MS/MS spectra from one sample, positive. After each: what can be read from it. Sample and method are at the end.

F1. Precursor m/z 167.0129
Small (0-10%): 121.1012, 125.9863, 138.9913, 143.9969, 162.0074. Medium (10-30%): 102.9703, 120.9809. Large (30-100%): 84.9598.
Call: Likely inorganic or metal-containing ion. Observed at 117 s.

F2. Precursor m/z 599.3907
Small (0-10%): 81.0700 [C6H9+], 102.0914 [C5H12NO+], 115.0390 [C5H7O3+], 227.1394 [C11H19N2O3+], 245.1503 [C11H21N2O4+], 302.1960 [C15H28NO5+], 385.2702 [C20H37N2O5+], 499.3024 [C25H43N2O8+]. Medium (10-30%): 123.1168 [C9H15+], 159.0651 [C7H11O4+], 166.1591 [C11H20N+], 202.1071 [C9H16NO4+], 285.1810 [C14H25N2O4+]. Large (30-100%): 84.0809 [C5H10N+], 184.1697 [C11H22NO+], 216.1232 [C10H18NO4+], 298.2009 [C16H28NO4+], 599.3909 [precursor].
Call: Ion formula probably C31H55N2O9+. Observed at 117 s.

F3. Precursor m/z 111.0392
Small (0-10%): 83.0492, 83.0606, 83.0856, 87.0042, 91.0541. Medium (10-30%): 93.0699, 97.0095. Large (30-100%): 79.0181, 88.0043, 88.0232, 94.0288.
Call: No confident match or formula. Observed at 117 s.

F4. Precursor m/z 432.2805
Small (0-10%): 86.0603, 86.0965, 87.0443 [C4H7O2+], 107.0702, 110.0714, 120.0808, 131.0705, 199.1803, 221.1380 [C10H21O5+ (*CCOCCOCCOCCOCCO)], 235.1189, 283.1756, 327.2021, 371.2274. Medium (10-30%): 177.1122 [C8H17O4+ (*CCOCCOCCOCCO)], 415.2540 [C18H39O10+ (NH3 lost)]. Large (30-100%): 89.0598 [C4H9O2+ (*CCOCCO)], 133.0860 [C6H13O3+ (*CCOCCOCCO)].
Call: Likely Nonaethylene glycol, OCCOCCOCCOCCOCCOCCOCCOCCOCCO (C18H38O10, [M+NH4]+). Likely class: Organooxygen compounds. Observed at 122 s.
Structure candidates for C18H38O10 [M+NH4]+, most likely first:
  Nonaethylene glycol, OCCOCCOCCOCCOCCOCCOCCOCCOCCO, p=88%
  other, p=12%

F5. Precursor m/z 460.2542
Small (0-10%): 81.0701 [C6H9+], 84.0809 [C5H10N+], 86.0965, 99.0441 [C5H7O2+], 101.0234 [C4H5O3+], 102.0914 [C5H12NO+], 115.0391 [C5H7O3+], 133.0492, 145.0496 [C6H9O4+], 159.0652, 206.1023, 272.1486 [C13H22NO5+], 328.2129. Medium (10-30%): 123.1168 [C9H15+], 189.0758 [C8H13O5+], 216.1233 [C10H18NO4+]. Large (30-100%): 246.1336 [C11H20NO5+], 460.2560 [precursor].
Call: Likely formula C22H37NO9 ([M+H]+, ion C22H38NO9+). Observed at 128 s.
Structure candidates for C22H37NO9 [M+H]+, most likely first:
  COC(=O)CCC(=O)OC1CC(C)(C)N(CCOC(=O)CCC(=O)OCCO)C(C)(C)C1 (in silico), p=20%
  other, p=80%

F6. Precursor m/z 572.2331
Small (0-10%): 115.0866 [C5H11N2O+], 116.0704 [C5H10NO2+], 155.0822, 171.0764 [C7H11N2O3+], 469.2035, 515.2113 [C23H32N4NaO8+ (C2H3NO lost)]. Medium (10-30%): 86.0601 [C4H8NO+], 86.0965 [C5H12N+], 120.0809 [C8H10N+], 129.1022 [C6H13N2O+], 141.1024 [C7H13N2O+], 169.0971 [C8H13N2O2+], 345.1931, 373.1852, 416.2292, 444.2242. Large (30-100%): 226.1187 [C10H16N3O3+], 572.2330 [precursor].
Call: Likely formula C25H35N5O9 ([M+Na]+, ion C25H35N5NaO9+). This scan alone may not settle the call. Observed at 128 s.

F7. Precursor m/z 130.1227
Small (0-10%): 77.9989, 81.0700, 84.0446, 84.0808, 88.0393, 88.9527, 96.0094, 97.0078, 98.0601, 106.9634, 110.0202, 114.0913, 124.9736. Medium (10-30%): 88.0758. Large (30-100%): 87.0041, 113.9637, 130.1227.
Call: Likely formula C7H15NO ([M+H]+, ion C7H16NO+). Observed at 129 s.

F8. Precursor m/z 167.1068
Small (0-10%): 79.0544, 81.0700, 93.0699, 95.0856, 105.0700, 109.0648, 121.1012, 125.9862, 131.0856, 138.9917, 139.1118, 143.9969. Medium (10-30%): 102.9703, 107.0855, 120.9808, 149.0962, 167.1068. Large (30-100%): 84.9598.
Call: Likely formula C10H14O2 ([M+H]+, ion C10H15O2+). Much of the strong signal is not assigned to this ion. Observed at 130 s.

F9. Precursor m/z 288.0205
Small (0-10%): 79.0180, 80.0215, 92.0495 [C6H6N+ (*c1ccc(N)cc1)], 93.0528, 96.0446, 110.0603, 111.0636, 132.0138, 133.0176. Medium (10-30%): 158.0068, 159.0104 [C6H7O3S+]. Large (30-100%): 108.0444 [C6H6NO+], 109.0478, 156.0115 [C6H6NO2S+ (*S(=O)(=O)c1ccc(N)cc1)], 157.0151, 288.0202 [precursor].
Call: Likely Cc1onc(NS(=O)(=O)c2ccc(N)cc2)c1Cl (C10H10ClN3O3S, [M+H]+). Observed at 135 s.
Structure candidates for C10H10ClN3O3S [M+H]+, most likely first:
  Cc1onc(NS(=O)(=O)c2ccc(N)cc2)c1Cl, p=73%
  other, p=27%

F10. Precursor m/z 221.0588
Small (0-10%): 90.9766, 107.0603, 108.0682, 114.0631, 159.0791, 169.0635, 170.0716. Medium (10-30%): 113.0597, 115.0642, 185.0822 [C10H9N4+ (HCl lost)]. Large (30-100%): 186.0900 [C10H10N4+•], 221.0589 [precursor].
Call: Ion formula probably C10H10ClN4+. Observed at 136 s.
Structure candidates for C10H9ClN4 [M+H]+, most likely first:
  4-N-(6-chloropyridazin-3-yl)benzene-1,4-diamine, Nc1ccc(Nc2ccc(Cl)nn2)cc1, p=12%
  Nc1ccc(Nc2nccc(Cl)n2)cc1 (in silico), p=3%
  other, p=85%

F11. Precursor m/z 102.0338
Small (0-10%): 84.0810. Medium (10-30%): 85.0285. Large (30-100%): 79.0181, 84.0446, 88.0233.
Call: Not annotated. Observed at 137 s.

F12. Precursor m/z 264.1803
Small (0-10%): 120.1484, 141.1030, 192.0123, 210.1582, 218.1539, 219.1229 [C10H19O5+ (C2H7N lost)], 232.1084, 258.9551. Large (30-100%): 113.0598 [C6H9O2+].
Call: Ion formula probably C12H26NO5+. Another ion of the same compound would help confirm this. Observed at 138 s.

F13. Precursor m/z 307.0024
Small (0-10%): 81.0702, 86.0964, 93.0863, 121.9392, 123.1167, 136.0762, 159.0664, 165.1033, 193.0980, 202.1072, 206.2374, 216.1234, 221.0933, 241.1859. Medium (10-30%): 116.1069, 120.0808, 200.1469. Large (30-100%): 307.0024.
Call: The ion is C10H9ClN4NaO2S+. Another ion of the same compound would help confirm this. Observed at 141 s.

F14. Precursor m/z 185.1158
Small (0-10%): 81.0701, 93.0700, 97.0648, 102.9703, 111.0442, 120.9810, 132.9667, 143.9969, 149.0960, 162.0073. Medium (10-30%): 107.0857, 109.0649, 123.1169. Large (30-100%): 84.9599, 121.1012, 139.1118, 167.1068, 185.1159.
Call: By mass alone: 167.1068 C10H15O2+, 139.1118 C9H15O+, 123.1169 C9H15+, 121.1012 C9H13+, 109.0649 C7H9O+, 107.0857 C8H11+, 93.0700 C7H9+. Observed at 143 s.

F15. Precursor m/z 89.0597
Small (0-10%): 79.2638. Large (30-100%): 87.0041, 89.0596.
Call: Ion formula probably C4H9O2+. This scan alone may not settle the call. Observed at 143 s.

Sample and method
Source: Homo sapiens
Mass spectrometer: Q Exactive
Clinical group: no disease reported
Material: tooth powder
Method: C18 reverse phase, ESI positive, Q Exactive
Extract: methanol-water (1:1)
Project: phase2 1000 teeth
Repository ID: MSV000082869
